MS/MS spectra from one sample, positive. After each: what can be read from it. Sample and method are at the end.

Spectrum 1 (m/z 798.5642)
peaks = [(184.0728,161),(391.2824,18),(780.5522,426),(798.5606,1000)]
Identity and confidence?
Ion C44H81NO9P+, likely [M+H]+ of C44H80NO9P; structure open. (p = 0.90). RT 4.9 min.
Annotated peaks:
- m/z 798.5606 precursor
- m/z 780.5522 C44H79NO8P+
- m/z 391.2824 C24H39O4+
- m/z 184.0728 C5H15NO4P+

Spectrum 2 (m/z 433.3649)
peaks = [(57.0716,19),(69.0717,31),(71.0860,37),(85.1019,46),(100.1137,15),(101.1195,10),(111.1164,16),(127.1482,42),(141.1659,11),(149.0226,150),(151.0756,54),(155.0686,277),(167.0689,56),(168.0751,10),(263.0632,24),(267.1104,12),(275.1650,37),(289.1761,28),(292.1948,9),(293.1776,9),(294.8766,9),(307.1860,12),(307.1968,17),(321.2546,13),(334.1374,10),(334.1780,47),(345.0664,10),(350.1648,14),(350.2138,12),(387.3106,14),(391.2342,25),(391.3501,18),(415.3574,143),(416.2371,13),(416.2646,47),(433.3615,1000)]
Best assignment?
Formula candidates: C26H50NaO3+ (score 0.18, explains 58%). Low-mass fragments fit 127.1482 C9H19+, 111.1164 C8H15+, 85.1019 C6H13+, 71.0860 C5H11+. RT 5.0 min.

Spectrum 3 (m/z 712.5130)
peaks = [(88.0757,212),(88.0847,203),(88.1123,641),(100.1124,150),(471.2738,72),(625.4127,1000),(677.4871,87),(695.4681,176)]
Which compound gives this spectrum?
Formula candidates: C43H70NO7+ (score 0.17, explains 71%). Low-mass fragments fit 100.1124 C6H14N+, 88.1123 C5H14N+, 88.0757 C4H10NO+. RT 4.9 min.

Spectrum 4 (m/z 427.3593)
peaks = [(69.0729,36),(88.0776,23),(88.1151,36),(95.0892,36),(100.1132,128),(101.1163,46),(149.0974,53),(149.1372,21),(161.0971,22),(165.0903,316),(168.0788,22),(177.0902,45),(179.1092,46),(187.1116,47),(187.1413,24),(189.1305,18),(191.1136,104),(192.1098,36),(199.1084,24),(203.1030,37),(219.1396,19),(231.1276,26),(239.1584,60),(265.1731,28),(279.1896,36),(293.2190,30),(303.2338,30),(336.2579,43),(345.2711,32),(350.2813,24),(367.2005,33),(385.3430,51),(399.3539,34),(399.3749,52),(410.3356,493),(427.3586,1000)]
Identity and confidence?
Tentative composition C29H47O2+. This scan alone may not settle the call. RT 4.9 min.

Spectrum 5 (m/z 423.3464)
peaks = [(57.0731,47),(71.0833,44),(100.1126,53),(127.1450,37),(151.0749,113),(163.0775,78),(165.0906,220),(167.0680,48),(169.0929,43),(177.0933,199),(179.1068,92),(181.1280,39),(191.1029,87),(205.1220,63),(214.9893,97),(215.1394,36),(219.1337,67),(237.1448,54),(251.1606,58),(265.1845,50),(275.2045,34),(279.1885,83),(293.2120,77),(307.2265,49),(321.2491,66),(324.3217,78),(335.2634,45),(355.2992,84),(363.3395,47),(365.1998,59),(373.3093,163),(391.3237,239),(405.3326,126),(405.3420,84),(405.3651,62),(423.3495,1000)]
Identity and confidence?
Tentative composition C26H47O4+. This scan alone may not settle the call. RT 4.9 min.

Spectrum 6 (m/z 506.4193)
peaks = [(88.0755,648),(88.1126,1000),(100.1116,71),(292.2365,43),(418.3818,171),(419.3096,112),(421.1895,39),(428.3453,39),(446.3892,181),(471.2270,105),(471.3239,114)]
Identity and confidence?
Low-mass fragments fit 100.1116 C6H14N+, 88.1126 C5H14N+, 88.0755 C4H10NO+. RT 4.8 min.

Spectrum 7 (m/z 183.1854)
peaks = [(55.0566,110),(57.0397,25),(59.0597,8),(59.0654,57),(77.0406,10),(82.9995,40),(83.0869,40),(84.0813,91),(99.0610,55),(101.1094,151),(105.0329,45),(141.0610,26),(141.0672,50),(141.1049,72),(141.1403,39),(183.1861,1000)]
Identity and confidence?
Tentative composition C11H23N2+. This scan alone may not settle the call. RT 5.0 min.

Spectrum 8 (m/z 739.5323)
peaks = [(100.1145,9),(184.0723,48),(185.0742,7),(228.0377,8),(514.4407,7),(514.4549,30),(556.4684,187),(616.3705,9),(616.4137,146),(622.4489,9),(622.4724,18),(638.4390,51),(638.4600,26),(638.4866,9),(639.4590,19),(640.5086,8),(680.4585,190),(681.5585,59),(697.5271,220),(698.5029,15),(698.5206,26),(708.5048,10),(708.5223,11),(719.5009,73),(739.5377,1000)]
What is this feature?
Ion C39H77N2NaO7P+, likely [M+Na]+ of C39H77N2O7P; structure open. This scan alone may not settle the call. (p = 0.79). RT 5.0 min.
Annotated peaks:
- m/z 739.5377 precursor
- m/z 697.5271 C37H75N2NaO6P+
- m/z 638.4866 C35H70NNaO5P+
- m/z 184.0723 C9H12O4+•

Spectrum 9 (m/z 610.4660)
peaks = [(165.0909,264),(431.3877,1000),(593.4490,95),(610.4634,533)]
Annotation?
Formula candidates: C35H64NO7+ (score 0.12, explains 66%). RT 4.9 min.

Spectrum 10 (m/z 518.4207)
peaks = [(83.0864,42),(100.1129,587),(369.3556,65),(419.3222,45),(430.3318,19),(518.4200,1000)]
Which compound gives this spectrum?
Low-mass fragments fit 100.1129 C6H14N+, 83.0864 C6H11+. RT 4.8 min.

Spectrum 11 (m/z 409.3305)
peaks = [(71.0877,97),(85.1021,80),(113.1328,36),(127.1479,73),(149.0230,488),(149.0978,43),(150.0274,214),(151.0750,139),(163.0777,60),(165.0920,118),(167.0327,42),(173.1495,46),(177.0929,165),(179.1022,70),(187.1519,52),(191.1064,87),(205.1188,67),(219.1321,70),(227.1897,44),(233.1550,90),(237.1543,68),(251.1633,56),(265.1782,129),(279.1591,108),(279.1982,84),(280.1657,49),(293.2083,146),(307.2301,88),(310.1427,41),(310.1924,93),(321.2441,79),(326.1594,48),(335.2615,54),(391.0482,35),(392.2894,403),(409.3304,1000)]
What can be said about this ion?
Tentative composition C25H45O4+. This scan alone may not settle the call. RT 4.9 min.

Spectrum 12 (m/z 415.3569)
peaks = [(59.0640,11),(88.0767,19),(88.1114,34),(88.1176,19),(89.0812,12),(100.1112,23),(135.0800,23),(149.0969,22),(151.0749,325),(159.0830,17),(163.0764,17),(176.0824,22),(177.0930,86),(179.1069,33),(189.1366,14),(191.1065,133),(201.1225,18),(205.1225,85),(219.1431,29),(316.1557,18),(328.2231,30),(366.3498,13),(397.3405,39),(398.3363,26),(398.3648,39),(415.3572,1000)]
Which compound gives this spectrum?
Tentative composition C28H47O2+. Class: Prenol lipids. This scan alone may not settle the call. (p = 0.84). RT 4.9 min.
Chance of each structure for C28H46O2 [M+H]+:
- CC(C)=CCCC(C)CCCC(C)CCCC1(C)CCc2cc(O)c(C)c(C)c2O1: 0.20
- CC(C)=CCCC(C)CCCC(C)CCCC1(C)CCc2c(C)c(O)cc(C)c2O1: 0.09
- something else: 0.71
Annotated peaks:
- m/z 415.3572 precursor
- m/z 205.1225 C13H17O2+
- m/z 191.1065 C12H15O2+
- m/z 179.1069 C11H15O2+
- m/z 163.0764 C10H11O2+
- m/z 151.0749 C9H11O2+
- m/z 149.0969 C10H13O+
- m/z 135.0800 C9H11O+

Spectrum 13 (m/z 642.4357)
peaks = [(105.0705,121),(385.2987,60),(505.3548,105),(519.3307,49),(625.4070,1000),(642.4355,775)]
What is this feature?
Tentative composition C38H60NO7+. (p = 0.51). RT 4.9 min.
Chance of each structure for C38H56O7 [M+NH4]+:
- CCCCCCCCCCCCCCCC(=O)OCC(O)C1OC(c2ccc(C)cc2)OC2COC(c3ccc(C)cc3)OC21 (in silico): 0.10
- something else: 0.90
Annotated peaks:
- m/z 642.4355 precursor
- m/z 625.4070 C38H57O7+
- m/z 519.3307 C30H47O7+
- m/z 505.3548 C30H49O6+
- m/z 105.0705 C8H9+

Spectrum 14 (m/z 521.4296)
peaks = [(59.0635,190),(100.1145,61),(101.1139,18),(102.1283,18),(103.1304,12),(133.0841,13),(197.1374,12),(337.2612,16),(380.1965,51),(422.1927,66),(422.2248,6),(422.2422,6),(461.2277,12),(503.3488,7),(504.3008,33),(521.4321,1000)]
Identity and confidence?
Tentative composition C31H57N2O4+. This ion alone may not settle the call. RT 4.8 min.

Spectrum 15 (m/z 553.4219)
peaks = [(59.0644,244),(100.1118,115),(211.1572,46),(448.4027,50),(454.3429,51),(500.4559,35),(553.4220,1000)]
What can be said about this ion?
Composition C31H57N2O6+; not identified further. This ion alone may not settle the call. RT 4.9 min.

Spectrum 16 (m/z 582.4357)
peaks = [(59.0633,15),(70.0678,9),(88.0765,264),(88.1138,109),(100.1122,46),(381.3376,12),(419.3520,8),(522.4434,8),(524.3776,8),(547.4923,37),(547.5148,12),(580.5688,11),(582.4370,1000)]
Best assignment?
Low-mass fragments fit 100.1122 C6H14N+, 88.0765 C4H10NO+. RT 4.8 min.

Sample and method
Sample: run type: pooled QC; method: reversed-phase LC-MS, positive mode, QTOF
Dataset: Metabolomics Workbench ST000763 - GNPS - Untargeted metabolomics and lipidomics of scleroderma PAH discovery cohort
